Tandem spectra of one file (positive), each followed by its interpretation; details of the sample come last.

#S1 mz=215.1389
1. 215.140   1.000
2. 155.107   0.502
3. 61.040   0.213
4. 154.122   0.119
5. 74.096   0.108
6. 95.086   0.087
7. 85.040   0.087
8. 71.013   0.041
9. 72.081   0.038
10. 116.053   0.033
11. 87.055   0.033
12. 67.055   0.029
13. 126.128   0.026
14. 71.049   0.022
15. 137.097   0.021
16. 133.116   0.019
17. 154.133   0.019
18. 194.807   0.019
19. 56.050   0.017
[M+H]+ of C10H18N2O3; best candidate, uncertain: Dethiobiotin, CC1NC(=O)NC1CCCCCC(=O)O. Observed at 589 s.
Ranked candidates for C10H18N2O3 [M+H]+: Dethiobiotin, CC1NC(=O)NC1CCCCCC(=O)O, p=0.57 | not listed, p=0.43
Peaks: m/z 67.055 C5H7+ | m/z 71.013 C3H3O2+ | m/z 71.049 C4H7O+ | m/z 72.081 C4H10N+ | m/z 74.096 C4H12N+ | m/z 85.040 C3H5N2O+ | m/z 87.055 C3H7N2O+ | m/z 95.086 C7H11+ | m/z 126.128 C8H16N+ (loss of C2H3NO3) | m/z 137.097 C9H13O+ (loss of CH6N2O2) | m/z 154.122 C9H16NO+ (loss of CH3NO2) | m/z 155.107 C9H15O2+ (loss of CH4N2O) | m/z 215.140 C10H19N2O3+ precursor

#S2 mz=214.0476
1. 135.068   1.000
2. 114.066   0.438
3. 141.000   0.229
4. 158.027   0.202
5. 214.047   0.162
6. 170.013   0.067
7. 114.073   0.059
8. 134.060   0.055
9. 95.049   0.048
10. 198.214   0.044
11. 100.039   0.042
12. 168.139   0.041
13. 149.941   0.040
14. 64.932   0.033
[M+Na]+ of C10H9NO3; best candidate, uncertain: (2-oxo-2,3-dihydro-1H-indol-3-yl)acetic acid, O=C(O)CC1C(O)=Nc2ccccc21. Another ion of the same compound would help confirm this. Observed at 591 s.
Peaks: m/z 95.049 C6H7O+ | m/z 100.039 C4H6NO2+ | m/z 134.060 C8H8NO+ (loss of C2HNaO2) | m/z 135.068 C8H9NO+• | m/z 214.047 C10H9NNaO3+ precursor

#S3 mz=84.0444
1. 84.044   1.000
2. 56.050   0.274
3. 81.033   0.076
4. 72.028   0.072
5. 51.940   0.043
C4H6NO+; most likely C4H5NO as [M+H]+. No structure assigned. Observed at 592 s.
Peaks: m/z 56.050 C3H6N+ (loss of CO) | m/z 84.044 C4H6NO+ precursor

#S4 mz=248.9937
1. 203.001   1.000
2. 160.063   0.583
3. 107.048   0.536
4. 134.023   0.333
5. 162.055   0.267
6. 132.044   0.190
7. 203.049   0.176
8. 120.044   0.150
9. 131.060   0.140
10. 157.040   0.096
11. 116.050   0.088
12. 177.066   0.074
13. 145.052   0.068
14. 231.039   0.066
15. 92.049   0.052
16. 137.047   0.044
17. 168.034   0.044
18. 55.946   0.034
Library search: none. No confident formula. Observed at 592 s.

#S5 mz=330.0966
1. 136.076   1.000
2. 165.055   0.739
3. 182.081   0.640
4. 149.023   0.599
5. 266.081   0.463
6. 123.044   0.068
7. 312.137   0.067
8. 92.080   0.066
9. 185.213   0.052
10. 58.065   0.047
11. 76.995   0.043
[M+H]+ of C17H15NO6, probably O=C(O)c1ccccc1C(=O)NC(Cc1ccc(O)cc1)C(=O)O. Observed at 594 s.
Ranked candidates for C17H15NO6 [M+H]+: O=C(O)c1ccccc1C(=O)NC(Cc1ccc(O)cc1)C(=O)O, p=0.72 | not listed, p=0.28
Peaks: m/z 58.065 C3H8N+ | m/z 123.044 C7H7O2+ (piece *c1ccccc1C(=O)O) | m/z 136.076 C8H10NO+ tyrosine immonium | m/z 149.023 C8H5O3+ (piece *C(=O)c1ccccc1C(=O)O) | m/z 165.055 C9H9O3+ (piece *C(Cc1ccc(O)cc1)C(=O)O) | m/z 182.081 C9H12NO3+ (piece *NC(Cc1ccc(O)cc1)C(=O)O) | m/z 266.081 C16H12NO3+ (loss of CH2O2 + H2O)

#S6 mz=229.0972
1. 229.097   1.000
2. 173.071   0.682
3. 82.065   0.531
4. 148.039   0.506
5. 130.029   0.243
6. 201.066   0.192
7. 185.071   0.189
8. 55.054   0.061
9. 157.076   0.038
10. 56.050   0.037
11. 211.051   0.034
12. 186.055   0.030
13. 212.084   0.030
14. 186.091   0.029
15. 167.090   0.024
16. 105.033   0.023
Best ion formula, uncertain: C13H13N2O2+. Observed at 594 s.
Peaks: m/z 55.054 C4H7+ | m/z 56.050 C3H6N+ | m/z 82.065 C5H8N+ | m/z 148.039 C8H6NO2+ (loss of C5H7N) | m/z 157.076 C10H9N2+ (loss of C3H4O2) | m/z 173.071 C10H9N2O+ (loss of C3H4O) | m/z 185.071 C11H9N2O+ (loss of C2H4O) | m/z 186.055 C11H8NO2+ (loss of C2H5N) | m/z 186.091 C12H12NO+ (loss of HNCO) | m/z 201.066 C11H9N2O2+ (loss of C2H4) | m/z 229.097 C13H13N2O2+ precursor

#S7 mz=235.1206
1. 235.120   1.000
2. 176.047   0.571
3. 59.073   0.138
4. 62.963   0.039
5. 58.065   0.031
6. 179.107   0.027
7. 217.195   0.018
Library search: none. No confident formula. Neutral losses: C3H9N to 176.047. Small ions: 58.065 C3H8N+. Observed at 599 s.

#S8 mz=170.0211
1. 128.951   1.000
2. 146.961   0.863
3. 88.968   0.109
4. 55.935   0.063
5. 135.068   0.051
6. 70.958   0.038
Reads as inorganic or metal-containing ion. Observed at 599 s.

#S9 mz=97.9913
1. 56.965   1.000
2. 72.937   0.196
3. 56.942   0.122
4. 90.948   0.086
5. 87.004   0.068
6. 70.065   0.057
Reads as inorganic or metal-containing ion. Observed at 600 s.

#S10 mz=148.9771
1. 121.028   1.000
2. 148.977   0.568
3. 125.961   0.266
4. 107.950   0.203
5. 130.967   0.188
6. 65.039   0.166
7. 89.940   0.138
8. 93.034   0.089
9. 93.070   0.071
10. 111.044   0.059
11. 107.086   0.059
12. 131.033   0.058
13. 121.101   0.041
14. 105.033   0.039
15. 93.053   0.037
Likely iron adduct ion: FeC2H7NO3+. Observed at 601 s.

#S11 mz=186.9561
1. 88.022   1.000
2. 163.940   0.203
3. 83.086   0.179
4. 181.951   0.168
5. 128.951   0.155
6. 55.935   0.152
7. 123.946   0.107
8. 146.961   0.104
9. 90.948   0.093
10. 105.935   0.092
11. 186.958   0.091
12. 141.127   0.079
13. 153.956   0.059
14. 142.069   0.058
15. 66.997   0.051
Reads as inorganic or metal-containing ion. Observed at 605 s.

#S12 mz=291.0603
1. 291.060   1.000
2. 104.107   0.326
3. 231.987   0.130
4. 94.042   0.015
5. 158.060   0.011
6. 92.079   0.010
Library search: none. No confident formula. Neutral losses: C3H9N to 231.987. Observed at 606 s.

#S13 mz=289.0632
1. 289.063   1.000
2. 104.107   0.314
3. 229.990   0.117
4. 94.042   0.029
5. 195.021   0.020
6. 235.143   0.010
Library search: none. No confident formula. Neutral losses: C3H9N to 229.990. Observed at 606 s.

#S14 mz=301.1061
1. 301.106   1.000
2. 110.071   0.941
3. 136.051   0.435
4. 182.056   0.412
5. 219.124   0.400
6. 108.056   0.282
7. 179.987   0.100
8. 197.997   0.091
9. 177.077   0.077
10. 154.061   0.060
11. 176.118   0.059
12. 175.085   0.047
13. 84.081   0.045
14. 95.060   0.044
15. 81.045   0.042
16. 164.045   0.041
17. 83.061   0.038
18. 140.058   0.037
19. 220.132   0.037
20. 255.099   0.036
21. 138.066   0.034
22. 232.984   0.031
Best ion formula, uncertain: C17H17O5+. This scan alone may not settle the call. Observed at 606 s.

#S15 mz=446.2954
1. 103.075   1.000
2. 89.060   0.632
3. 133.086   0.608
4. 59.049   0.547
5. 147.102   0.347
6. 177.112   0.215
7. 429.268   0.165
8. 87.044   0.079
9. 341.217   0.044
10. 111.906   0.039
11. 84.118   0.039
[M+NH4]+ of C19H40O10, probably nonaethylene glycol monomethyl ether, COCCOCCOCCOCCOCCOCCOCCOCCOCCO. Likely class: Organooxygen compounds. Observed at 608 s.
Ranked candidates for C19H40O10 [M+NH4]+: nonaethylene glycol monomethyl ether, COCCOCCOCCOCCOCCOCCOCCOCCOCCO, p=0.74 | not listed, p=0.26
Peaks: m/z 59.049 C3H7O+ | m/z 87.044 C4H7O2+ | m/z 89.060 C4H9O2+ | m/z 103.075 C5H11O2+ (piece *CCOCCOC) | m/z 133.086 C6H13O3+ | m/z 147.102 C7H15O3+ (piece *CCOCCOCCOC) | m/z 177.112 C8H17O4+ | m/z 341.217 C15H33O8+ | m/z 429.268 C19H41O10+ (loss of NH3)

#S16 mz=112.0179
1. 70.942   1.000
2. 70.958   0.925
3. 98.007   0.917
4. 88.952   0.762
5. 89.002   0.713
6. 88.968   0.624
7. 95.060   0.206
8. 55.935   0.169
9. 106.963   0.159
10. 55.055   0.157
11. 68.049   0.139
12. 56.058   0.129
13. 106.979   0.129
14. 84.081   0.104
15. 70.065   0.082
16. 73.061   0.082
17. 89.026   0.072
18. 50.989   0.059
Reads as inorganic or metal-containing ion. Observed at 609 s.

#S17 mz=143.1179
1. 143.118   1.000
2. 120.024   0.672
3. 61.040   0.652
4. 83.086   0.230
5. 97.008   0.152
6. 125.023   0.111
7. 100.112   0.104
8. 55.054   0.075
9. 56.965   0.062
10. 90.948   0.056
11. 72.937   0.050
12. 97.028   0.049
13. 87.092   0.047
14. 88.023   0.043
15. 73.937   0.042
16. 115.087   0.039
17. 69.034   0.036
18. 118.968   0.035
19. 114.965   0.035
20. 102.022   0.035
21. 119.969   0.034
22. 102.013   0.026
Best ion formula, uncertain: C7H15N2O+. Another ion of the same compound would help confirm this. Observed at 610 s.
Peaks: m/z 55.054 C4H7+ (loss of C3H8N2O) | m/z 69.034 C4H5O+ (loss of C3H10N2) | m/z 83.086 C6H11+ (loss of CH4N2O) | m/z 87.092 C4H11N2+ (loss of C3H4O) | m/z 100.112 C6H14N+ (loss of HNCO) | m/z 115.087 C5H11N2O+ (loss of C2H4) | m/z 143.118 C7H15N2O+ precursor

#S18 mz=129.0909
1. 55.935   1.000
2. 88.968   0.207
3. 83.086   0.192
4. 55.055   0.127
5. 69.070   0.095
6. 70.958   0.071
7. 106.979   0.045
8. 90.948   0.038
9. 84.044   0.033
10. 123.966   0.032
Ion formula C7H13O2+; adduct and structure open. This scan alone may not settle the call. Observed at 610 s.

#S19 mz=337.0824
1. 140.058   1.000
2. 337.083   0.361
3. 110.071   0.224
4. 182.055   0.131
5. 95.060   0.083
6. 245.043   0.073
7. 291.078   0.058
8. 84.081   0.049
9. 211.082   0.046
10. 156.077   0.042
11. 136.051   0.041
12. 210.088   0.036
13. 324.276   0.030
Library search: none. No confident formula. Small ions: 110.071 C5H8N3+, 95.060 C5H7N2+. Often a marker: 110.071 (histidine immonium); isomers are possible. Observed at 611 s.

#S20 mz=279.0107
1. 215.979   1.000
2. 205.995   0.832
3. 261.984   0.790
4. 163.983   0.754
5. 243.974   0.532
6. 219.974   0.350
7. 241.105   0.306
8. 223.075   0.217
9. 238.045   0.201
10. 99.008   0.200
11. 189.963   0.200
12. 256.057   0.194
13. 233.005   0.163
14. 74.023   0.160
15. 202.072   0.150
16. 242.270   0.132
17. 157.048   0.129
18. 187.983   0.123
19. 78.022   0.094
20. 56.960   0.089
Best ion formula, uncertain: C10H11Cl2N2O3+. What was isolated is the M+2 isotope of that ion. Observed at 611 s.

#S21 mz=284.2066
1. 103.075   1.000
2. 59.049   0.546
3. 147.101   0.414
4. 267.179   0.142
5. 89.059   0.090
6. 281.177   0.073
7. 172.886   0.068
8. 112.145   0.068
[M+NH4]+ of C12H26O6, probably 2,5,8,11,14,17-Hexaoxaoctadecane, COCCOCCOCCOCCOCCOC. Likely class: Organooxygen compounds. Observed at 612 s.
Ranked candidates for C12H26O6 [M+NH4]+: 2,5,8,11,14,17-Hexaoxaoctadecane, COCCOCCOCCOCCOCCOC, p=0.85 | not listed, p=0.15
Peaks: m/z 59.049 C3H7O+ | m/z 89.059 C4H9O2+ (piece *COCCOC) | m/z 103.075 C5H11O2+ (piece *CCOCCOC) | m/z 147.101 C7H15O3+ (piece *CCOCCOCCOC) | m/z 267.179 C12H27O6+ (loss of NH3)

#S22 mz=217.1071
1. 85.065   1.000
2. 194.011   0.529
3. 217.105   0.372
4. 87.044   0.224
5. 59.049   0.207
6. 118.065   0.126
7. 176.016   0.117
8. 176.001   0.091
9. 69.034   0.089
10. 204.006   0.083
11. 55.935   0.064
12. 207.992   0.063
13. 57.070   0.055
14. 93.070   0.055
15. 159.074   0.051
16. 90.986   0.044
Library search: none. No confident formula. Neutral losses: C5H8O4 to 85.065. Small ions: 118.065 C8H8N+, 93.070 C7H9+, 87.044 C4H7O2+, 85.065 C5H9O+, 69.034 C4H5O+, 59.049 C3H7O+, 57.070 C4H9+. Observed at 613 s.

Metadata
Species: Homo sapiens
Method: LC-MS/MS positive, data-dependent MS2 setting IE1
Material: serum (reference material SRM 909c)
Project: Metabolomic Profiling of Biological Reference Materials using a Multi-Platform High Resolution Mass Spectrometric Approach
